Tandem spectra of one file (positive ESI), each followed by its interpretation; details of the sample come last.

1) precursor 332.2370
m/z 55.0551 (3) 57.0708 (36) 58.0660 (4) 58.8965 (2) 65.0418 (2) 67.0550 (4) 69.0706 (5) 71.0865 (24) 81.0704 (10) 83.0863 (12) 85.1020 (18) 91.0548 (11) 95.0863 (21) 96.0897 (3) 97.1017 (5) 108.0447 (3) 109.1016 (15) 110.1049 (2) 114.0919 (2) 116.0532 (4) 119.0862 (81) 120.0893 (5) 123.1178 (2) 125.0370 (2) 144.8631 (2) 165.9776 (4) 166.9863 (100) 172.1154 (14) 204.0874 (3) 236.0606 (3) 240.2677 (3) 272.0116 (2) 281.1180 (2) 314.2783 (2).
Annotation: Small ions: 119.0862 C9H11+, 109.1016 C8H13+, 95.0863 C7H11+, 91.0548 C7H7+, 85.1020 C6H13+, 83.0863 C6H11+, 81.0704 C6H9+, 71.0865 C5H11+, 69.0706 C5H9+. Formula: undetermined. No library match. tR 2288 s.

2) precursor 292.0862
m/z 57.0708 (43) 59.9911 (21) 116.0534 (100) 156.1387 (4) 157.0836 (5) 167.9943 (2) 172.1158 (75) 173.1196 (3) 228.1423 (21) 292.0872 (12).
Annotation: Neutral losses: C6H8O6 to 116.0534. Small ions: 57.0708 C4H9+. Ranked ion formulas (unconfirmed): C11H18NO6S+ 0.20. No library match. tR 2384 s.

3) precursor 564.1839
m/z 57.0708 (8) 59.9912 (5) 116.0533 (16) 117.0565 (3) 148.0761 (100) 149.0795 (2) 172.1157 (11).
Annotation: Small ions: 57.0708 C4H9+. Ranked ion formulas (unconfirmed): C26H34N3O7S2+ 0.11. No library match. tR 2142 s.

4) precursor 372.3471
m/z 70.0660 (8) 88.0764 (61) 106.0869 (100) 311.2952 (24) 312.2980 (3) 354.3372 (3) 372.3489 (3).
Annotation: [M+H]+ of C22H45NO3; a weak lead is N,N-bis(2-hydroxyethyl)octadecanamide, CCCCCCCCCCCCCCCCCC(=O)N(CCO)CCO or something close to it. Class: Fatty Acyls. tR 2349 s.
Assigned peaks: 70.0660 C4H8N+ | 88.0764 C4H10NO+ | 106.0869 C4H12NO2+ | 311.2952 C20H39O2+ (C2H7NO lost) | 372.3489 C22H46NO3+ precursor
Possible structures for C22H45NO3 [M+H]+ (probability): N,N-bis(2-hydroxyethyl)octadecanamide, CCCCCCCCCCCCCCCCCC(=O)N(CCO)CCO, p=0.45 | not listed, p=0.55

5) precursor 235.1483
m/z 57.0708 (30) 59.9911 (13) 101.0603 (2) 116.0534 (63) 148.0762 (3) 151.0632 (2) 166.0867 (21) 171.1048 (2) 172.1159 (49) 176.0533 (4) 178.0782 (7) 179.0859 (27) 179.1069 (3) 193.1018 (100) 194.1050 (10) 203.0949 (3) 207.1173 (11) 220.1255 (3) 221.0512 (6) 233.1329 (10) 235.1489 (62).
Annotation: Neutral losses: C2H4 to 207.1173, C3H6 to 193.1018, C4H8 to 179.0859. Small ions: 57.0708 C4H9+. Formula: undetermined. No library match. tR 2194 s.

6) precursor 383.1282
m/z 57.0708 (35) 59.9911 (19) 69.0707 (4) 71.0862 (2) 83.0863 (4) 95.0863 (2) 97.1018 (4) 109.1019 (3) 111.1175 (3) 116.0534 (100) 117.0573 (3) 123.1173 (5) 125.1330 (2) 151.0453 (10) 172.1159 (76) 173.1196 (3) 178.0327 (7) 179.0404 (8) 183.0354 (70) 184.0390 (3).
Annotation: Small ions: 57.0708 C4H9+. Ranked ion formulas (unconfirmed): C17H23N2O6S+ 0.25. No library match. tR 2304 s.

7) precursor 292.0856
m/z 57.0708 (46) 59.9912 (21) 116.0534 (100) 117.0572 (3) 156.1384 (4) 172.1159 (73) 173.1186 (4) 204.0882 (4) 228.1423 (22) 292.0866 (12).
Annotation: Neutral losses: C6H8O6 to 116.0534. Ranked ion formulas (unconfirmed): C11H18NO6S+ 0.84. The first would be C11H17NO6S as [M+H]+. Under C11H18NO6S+: main product ions: 204.0882 C8H14NO5+, 116.0534 C5H10NS+, 59.9912 CH2NS+, 57.0708 C4H9+. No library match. tR 2456 s.

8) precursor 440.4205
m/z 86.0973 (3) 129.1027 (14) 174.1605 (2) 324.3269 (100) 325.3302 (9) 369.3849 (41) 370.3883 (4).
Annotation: Small ions: 129.1027 C6H13N2O+. Ranked ion formulas (unconfirmed): C26H54N3O2+ 0.20. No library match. tR 2451 s.

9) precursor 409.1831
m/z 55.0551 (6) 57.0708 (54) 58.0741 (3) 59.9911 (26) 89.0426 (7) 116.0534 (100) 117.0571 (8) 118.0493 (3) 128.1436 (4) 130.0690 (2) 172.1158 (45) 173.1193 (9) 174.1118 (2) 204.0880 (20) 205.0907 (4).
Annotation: Small ions: 57.0708 C4H9+, 55.0551 C4H7+. Formula: undetermined. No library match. tR 2444 s.

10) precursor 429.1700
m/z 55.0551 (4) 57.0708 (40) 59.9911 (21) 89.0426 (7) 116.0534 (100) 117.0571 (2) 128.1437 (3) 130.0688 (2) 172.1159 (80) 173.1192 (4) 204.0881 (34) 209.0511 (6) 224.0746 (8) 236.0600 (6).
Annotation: Small ions: 57.0708 C4H9+. Ranked ion formulas (unconfirmed): C19H29N2O7S+ 0.48. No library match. tR 2273 s.

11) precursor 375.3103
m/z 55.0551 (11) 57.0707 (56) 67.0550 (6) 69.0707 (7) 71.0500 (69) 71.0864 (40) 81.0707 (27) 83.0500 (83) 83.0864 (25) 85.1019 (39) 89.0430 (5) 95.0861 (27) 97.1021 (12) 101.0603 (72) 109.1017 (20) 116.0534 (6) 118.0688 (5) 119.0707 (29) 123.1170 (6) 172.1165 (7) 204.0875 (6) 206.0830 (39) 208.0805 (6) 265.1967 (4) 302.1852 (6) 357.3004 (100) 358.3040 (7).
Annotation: Likely formula C21H42O5 ([M+H]+, ion C21H43O5+). Class: Fatty Acyls. tR 2213 s.
Assigned peaks: 55.0551 C4H7+ | 57.0707 C4H9+ | 67.0550 C5H7+ | 69.0707 C5H9+ | 71.0500 C4H7O+ | 71.0864 C5H11+ | 81.0707 C6H9+ | 83.0500 C5H7O+ | 83.0864 C6H11+ | 85.1019 C6H13+ | 95.0861 C7H11+ | 97.1021 C7H13+ | 101.0603 C5H9O2+ | 109.1017 C8H13+ | 119.0707 C5H11O3+ | 123.1170 C9H15+
Possible structures for C21H42O5 [M+H]+ (probability): [3-hydroxy-2,2-bis(hydroxymethyl)propyl] hexadecanoate, CCCCCCCCCCCCCCCC(=O)OCC(CO)(CO)CO, p=0.35 | not listed, p=0.65

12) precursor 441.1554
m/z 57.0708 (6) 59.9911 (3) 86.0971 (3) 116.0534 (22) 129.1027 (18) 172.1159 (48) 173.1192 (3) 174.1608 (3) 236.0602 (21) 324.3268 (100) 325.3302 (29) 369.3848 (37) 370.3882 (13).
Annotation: Small ions: 129.1027 C6H13N2O+, 57.0708 C4H9+. Formula: undetermined. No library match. tR 2469 s.

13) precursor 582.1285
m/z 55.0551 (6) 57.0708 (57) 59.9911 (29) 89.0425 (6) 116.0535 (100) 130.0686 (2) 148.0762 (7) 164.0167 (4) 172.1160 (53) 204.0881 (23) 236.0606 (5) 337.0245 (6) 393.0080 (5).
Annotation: Small ions: 57.0708 C4H9+, 55.0551 C4H7+. Ranked ion formulas (unconfirmed): C25H28NO13S+ 0.44. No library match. tR 2183 s.

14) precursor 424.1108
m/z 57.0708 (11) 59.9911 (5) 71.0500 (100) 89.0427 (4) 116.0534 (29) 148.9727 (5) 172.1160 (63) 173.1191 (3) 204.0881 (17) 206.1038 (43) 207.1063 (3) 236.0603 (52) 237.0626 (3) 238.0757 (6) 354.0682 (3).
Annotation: Small ions: 71.0500 C4H7O+, 57.0708 C4H9+. Formula: undetermined. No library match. tR 2333 s.

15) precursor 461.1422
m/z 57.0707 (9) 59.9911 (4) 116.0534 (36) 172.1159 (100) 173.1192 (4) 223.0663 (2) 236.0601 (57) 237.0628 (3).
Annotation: Small ions: 57.0707 C4H9+. Ranked ion formulas (unconfirmed): C19H29N2O7S2+ 0.16. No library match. tR 2365 s.

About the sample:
Source given for the study: environmental samples
Sample metadata: material: fracking fluid; method: hydroxyl derivatization
Project: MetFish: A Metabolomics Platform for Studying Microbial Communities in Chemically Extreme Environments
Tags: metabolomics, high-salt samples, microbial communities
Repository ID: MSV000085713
